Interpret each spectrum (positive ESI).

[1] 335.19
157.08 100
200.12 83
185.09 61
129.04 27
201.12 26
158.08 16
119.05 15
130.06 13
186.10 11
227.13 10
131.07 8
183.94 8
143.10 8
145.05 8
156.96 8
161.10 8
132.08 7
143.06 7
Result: Tentatively Cc1cccc(C(=O)NCN2CCN(c3ccccc3C#N)CC2)c1 (C20H22N4O, [M+H]+). Estimated probability 0.57. Retention 218 s.
Possible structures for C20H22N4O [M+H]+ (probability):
- Cc1cccc(C(=O)NCN2CCN(c3ccccc3C#N)CC2)c1: 0.57
- not listed: 0.43

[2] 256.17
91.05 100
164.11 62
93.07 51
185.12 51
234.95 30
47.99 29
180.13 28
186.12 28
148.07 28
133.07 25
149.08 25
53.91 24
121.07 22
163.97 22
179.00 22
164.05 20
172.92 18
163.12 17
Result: Ion formula probably C17H22NO+. Retention 219 s.

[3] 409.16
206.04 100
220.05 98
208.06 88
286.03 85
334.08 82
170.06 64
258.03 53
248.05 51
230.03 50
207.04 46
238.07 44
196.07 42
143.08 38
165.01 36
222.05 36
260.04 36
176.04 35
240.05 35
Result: Tentatively amlodipine, CCOC(=O)C1=C(COCCN)NC(C)=C(C(=O)OC)C1c1ccccc1Cl (C20H25ClN2O5, [M+H]+). Class: Pyridines and derivatives. Estimated probability 0.58. Retention 236 s.
Possible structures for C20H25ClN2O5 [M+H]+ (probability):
- amlodipine, CCOC(=O)C1=C(COCCN)NC(C)=C(C(=O)OC)C1c1ccccc1Cl: 0.58
- CCOC(O)=C1C(COCCN)=NC(C)=C(C(=O)OC)C1c1ccccc1Cl: 0.03
- not listed: 0.39

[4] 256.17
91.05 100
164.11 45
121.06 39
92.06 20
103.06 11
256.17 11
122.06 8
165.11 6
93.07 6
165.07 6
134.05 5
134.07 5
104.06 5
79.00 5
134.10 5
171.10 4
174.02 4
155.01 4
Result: Ion formula probably C17H22NO+. Estimated probability 0.60. Retention 224 s.

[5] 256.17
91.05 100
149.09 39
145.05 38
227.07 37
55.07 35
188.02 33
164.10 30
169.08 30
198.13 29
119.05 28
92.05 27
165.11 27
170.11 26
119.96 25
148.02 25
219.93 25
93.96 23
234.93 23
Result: Ion formula probably C17H22NO+. A better scan would help confirm this. Retention 217 s.

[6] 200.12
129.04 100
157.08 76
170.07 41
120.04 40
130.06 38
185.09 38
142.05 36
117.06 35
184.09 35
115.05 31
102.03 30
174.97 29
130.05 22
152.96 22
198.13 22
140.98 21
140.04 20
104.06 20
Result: The ion is C12H14N3+. May be an in-source fragment. Retention 219 s.

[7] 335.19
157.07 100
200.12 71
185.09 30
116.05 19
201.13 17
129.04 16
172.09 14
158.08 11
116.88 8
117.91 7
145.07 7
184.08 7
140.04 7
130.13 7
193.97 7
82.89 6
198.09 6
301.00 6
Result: Tentatively Cc1cccc(C(=O)NCN2CCN(c3ccccc3C#N)CC2)c1 (C20H22N4O, [M+H]+). Class: Diazinanes. Estimated probability 0.60. Retention 216 s.
Possible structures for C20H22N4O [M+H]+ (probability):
- Cc1cccc(C(=O)NCN2CCN(c3ccccc3C#N)CC2)c1: 0.60
- Cc1cccc(NC(=O)CN2CCN(c3ccccc3C#N)CC2)c1: 0.08
- not listed: 0.32

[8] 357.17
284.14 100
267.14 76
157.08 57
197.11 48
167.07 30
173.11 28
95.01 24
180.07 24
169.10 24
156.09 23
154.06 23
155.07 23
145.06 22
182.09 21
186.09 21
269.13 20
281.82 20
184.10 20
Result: [M+Na]+ of C20H22N4O; a weak lead is Cc1cccc(C(=O)NCN2CCN(c3ccccc3C#N)CC2)c1 or something close to it. This ion alone may not settle the call. Estimated probability 0.64. Retention 219 s.

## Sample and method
Mass spectrometer: maXis
Extract: methanol
Run type: standard
Dose: 10 µM
Dataset: NIH Pharmacologically Active Library
